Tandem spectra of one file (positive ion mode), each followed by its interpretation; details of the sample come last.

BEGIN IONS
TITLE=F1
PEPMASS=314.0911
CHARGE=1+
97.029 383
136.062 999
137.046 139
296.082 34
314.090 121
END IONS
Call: [M+H]+ of C11H15N5O4S, probably 5'-Deoxy-5'-(methylsulfinyl)adenosine, C[S+]([O-])CC1OC(n2cnc3c(N)ncnc32)C(O)C1O. (p = 0.71). Elutes at 0.6 min.
Possible structures for C11H15N5O4S [M+H]+ (probability): 5'-Deoxy-5'-(methylsulfinyl)adenosine, C[S+]([O-])CC1OC(n2cnc3c(N)ncnc32)C(O)C1O (71%) | none of these (29%)

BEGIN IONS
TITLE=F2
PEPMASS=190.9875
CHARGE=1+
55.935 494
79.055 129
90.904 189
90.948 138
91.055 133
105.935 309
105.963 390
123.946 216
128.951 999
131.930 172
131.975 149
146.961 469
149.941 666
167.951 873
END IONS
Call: Reads as inorganic or metal-containing ion. (p = 0.80). Elutes at 0.6 min.

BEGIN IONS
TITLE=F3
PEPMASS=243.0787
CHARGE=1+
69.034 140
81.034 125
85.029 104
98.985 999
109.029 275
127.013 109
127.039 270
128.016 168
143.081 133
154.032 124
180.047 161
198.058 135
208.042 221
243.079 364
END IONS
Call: Likely iron adduct ion: FeC9H19N2O2+. A better scan would help confirm this. (p = 0.84). Elutes at 0.6 min.

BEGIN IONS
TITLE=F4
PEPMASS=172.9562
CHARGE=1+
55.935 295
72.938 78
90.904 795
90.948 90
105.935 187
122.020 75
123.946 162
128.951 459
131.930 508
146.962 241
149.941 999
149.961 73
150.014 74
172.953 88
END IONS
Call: Reads as inorganic or metal-containing ion. (p = 0.80). Elutes at 0.6 min.

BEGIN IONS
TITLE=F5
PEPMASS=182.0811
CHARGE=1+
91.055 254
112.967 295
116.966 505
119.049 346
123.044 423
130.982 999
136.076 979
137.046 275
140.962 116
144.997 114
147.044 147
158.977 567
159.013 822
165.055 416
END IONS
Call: Losses from the precursor: NH3 to 165.055, H2O + NH3 to 147.044, CH2O2 to 136.076. [M+H]+ of C9H11NO3; best candidate, uncertain: Tyrosine, NC(Cc1ccc(O)cc1)C(=O)O. Some main peaks are unassigned, so the spectrum may be mixed. Elutes at 0.6 min.

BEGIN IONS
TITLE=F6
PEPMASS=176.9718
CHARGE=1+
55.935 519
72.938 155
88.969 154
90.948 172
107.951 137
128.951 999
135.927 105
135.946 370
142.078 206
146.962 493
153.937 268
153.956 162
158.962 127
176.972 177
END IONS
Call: Reads as inorganic or metal-containing ion. (p = 0.80). Elutes at 0.6 min.

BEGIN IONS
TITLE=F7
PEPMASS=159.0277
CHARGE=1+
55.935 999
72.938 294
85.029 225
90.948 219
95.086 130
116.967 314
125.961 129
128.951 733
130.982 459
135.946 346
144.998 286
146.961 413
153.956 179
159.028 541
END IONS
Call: Reads as inorganic or metal-containing ion. A better scan would help confirm this. (p = 0.78). Elutes at 0.5 min.

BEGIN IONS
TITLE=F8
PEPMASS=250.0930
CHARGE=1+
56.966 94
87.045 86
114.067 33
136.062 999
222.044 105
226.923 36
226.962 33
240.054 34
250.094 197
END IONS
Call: Best ion formula, uncertain: C10H12N5O3+. This ion alone may not settle the call. (p = 0.88). Elutes at 0.6 min.

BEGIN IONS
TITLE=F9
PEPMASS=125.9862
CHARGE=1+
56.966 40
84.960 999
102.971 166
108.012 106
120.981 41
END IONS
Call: Likely calcium adduct ion: CaC3H4NO2+. (p = 0.65). Elutes at 0.6 min.

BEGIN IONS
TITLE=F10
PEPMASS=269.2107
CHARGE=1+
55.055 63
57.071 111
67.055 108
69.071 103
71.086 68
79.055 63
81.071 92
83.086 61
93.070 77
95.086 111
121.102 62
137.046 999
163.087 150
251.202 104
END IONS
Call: Losses from the precursor: H2O to 251.202. The ion is C16H29O3+. Some main peaks are unassigned, so the spectrum may be mixed. Elutes at 0.7 min.

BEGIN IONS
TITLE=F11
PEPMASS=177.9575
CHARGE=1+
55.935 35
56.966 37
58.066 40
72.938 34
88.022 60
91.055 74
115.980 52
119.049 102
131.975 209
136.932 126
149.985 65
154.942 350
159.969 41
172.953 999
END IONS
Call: Reads as inorganic or metal-containing ion. (p = 0.80). Elutes at 0.6 min.

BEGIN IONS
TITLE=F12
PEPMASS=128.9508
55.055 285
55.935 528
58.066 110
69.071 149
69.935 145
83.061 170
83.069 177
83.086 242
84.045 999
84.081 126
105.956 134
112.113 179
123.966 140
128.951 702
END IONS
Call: Formula: undetermined. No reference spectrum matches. Elutes at 0.7 min.

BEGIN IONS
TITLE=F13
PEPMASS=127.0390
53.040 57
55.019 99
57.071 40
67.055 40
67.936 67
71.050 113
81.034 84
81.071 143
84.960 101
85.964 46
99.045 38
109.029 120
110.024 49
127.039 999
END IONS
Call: Losses from the precursor: H2O to 109.029, CO to 99.045, CH2O2 to 81.034, C2H2O3 to 53.040. The ion is C6H7O3+. Elutes at 0.7 min.

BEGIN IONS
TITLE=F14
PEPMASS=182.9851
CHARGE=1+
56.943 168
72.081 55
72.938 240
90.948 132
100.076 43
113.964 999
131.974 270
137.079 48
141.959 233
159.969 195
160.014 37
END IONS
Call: Reads as inorganic or metal-containing ion. (p = 0.80). Elutes at 0.5 min.

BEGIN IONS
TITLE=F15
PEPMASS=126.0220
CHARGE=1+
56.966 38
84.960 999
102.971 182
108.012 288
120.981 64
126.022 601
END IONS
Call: Losses from the precursor: H2O to 108.012. [M+H]+ of C2H7NO3S: Taurine, NCCS(=O)(=O)O. Some main peaks are unassigned, so the spectrum may be mixed. Elutes at 0.5 min.

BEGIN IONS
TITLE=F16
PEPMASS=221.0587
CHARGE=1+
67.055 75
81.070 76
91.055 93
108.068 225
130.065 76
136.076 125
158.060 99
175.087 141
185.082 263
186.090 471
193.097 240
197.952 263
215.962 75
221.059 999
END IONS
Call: Losses from the precursor: HCl to 185.082. Best ion formula, uncertain: C10H10ClN4+. (p = 0.53). Elutes at 0.5 min.
Possible structures for C10H9ClN4 [M+H]+ (probability): 4-N-(5-chloropyrimidin-2-yl)benzene-1,4-diamine, Nc1ccc(Nc2ncc(Cl)cn2)cc1 (10%) | 4-N-(6-chloropyridazin-3-yl)benzene-1,4-diamine, Nc1ccc(Nc2ccc(Cl)nn2)cc1 (5%) | Nc1ccc(Nc2nccc(Cl)n2)cc1 (in silico) (4%) | none of these (81%)

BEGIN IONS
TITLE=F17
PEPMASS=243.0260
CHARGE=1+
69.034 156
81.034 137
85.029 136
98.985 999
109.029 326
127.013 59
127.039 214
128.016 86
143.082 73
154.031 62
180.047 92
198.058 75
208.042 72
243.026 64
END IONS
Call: Tentatively Glucose 6-phosphate, O=P(O)(O)OCC1OC(O)C(O)C(O)C1O or a related isomer (C6H13O9P, [M+H-H2O]+). Class: Organooxygen compounds. (p = 0.50). Elutes at 0.5 min.
Possible structures (probability): Glucose 6-phosphate, O=P(O)(O)OCC1OC(O)C(O)C(O)C1O as [M+H-H2O]+ (13%) | O=P1(O)OCC2OC(O)C(O)C(O)C2O1 as [M+H]+ (5%) | none of these (82%)

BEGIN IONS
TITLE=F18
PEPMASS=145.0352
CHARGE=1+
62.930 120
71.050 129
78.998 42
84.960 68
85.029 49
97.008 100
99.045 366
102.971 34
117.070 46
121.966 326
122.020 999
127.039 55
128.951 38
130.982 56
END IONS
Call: Formula: undetermined. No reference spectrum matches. Elutes at 0.6 min.

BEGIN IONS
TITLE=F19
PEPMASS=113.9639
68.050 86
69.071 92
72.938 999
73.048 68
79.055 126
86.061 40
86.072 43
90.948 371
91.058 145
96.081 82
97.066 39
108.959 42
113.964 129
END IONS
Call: Likely iron adduct ion: FeC2H4NO+. (p = 0.97). Elutes at 0.6 min.

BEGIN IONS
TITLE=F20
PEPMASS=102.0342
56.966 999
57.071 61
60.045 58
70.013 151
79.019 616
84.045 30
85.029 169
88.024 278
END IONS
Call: Formula: undetermined. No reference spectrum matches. Elutes at 0.7 min.

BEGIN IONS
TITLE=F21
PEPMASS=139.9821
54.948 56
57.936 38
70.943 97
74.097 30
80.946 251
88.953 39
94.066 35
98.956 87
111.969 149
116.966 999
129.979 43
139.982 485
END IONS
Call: Reads as inorganic or metal-containing ion. (p = 0.80). Elutes at 0.7 min.

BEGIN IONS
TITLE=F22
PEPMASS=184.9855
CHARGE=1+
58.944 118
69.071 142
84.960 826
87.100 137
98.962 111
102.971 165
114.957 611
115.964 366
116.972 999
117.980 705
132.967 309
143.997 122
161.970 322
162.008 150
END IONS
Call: Reads as inorganic or metal-containing ion. (p = 0.80). Elutes at 0.5 min.

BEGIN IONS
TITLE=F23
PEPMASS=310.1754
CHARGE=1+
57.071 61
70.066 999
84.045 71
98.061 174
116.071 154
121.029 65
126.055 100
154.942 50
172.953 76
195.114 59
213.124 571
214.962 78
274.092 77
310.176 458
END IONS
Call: [M+H]+ of C15H23N3O4; probably Pro-Pro-Pro, O=C(O)C1CCCN1C(=O)C1CCCN1C(=O)C1CCCN1 or a near isomer. Class: Polypeptides. (p = 0.77). Elutes at 0.5 min.
Possible structures for C15H23N3O4 [M+H]+ (probability): Pro-Pro-Pro, O=C(O)C1CCCN1C(=O)C1CCCN1C(=O)C1CCCN1 (77%) | none of these (23%)

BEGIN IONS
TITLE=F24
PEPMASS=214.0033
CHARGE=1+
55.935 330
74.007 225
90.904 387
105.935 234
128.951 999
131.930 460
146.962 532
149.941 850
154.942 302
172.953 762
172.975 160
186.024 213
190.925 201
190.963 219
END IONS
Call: Reads as inorganic or metal-containing ion. (p = 0.80). Elutes at 0.6 min.

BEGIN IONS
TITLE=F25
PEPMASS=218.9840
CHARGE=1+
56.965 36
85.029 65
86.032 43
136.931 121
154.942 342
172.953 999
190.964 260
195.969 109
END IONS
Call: Reads as inorganic or metal-containing ion. (p = 0.80). Elutes at 0.6 min.

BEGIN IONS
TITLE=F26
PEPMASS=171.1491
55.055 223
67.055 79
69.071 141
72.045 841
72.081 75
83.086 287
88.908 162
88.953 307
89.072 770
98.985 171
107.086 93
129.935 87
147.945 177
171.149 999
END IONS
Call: Ion C9H19N2O+, likely [M+H]+ of C9H18N2O; structure open. (p = 0.87). Elutes at 0.7 min.
Possible structures for C9H18N2O [M+H]+ (probability): 3-Cyclohexyl-1,1-dimethylurea, CN(C)C(=O)NC1CCCCC1 (38%) | none of these (62%)

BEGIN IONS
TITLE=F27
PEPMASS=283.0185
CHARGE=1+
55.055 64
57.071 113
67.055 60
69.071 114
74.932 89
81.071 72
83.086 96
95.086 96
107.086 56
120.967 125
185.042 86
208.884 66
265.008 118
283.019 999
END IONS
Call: Losses from the precursor: H3PO4 to 185.042, C6H10O5 to 120.967. Small ions: 81.071 C6H9+, 69.071 C5H9+, 67.055 C5H7+, 57.071 C4H9+, 55.055 C4H7+. Formula: undetermined. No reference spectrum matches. Elutes at 0.6 min.

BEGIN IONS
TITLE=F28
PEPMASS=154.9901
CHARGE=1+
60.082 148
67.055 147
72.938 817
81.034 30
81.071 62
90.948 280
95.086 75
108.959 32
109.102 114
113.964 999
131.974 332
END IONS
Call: Reads as inorganic or metal-containing ion. (p = 0.80). Elutes at 0.5 min.

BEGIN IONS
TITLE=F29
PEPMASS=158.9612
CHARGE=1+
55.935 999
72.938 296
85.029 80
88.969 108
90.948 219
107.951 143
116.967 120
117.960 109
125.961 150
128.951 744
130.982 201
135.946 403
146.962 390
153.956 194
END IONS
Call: Reads as inorganic or metal-containing ion. (p = 0.80). Elutes at 0.5 min.

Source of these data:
Organism: Mus musculus
MS platform: Q Exactive Plus
Preparation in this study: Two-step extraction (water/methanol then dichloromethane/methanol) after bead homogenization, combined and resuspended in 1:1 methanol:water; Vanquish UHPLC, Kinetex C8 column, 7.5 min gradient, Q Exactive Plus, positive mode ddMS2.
Treatment: uninfected control
Extract: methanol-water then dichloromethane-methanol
Material: lung tissue
Method: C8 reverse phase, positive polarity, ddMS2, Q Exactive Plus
Latitude and longitude as deposited: 35.19 N, 97.44 W
Health: healthy
Title: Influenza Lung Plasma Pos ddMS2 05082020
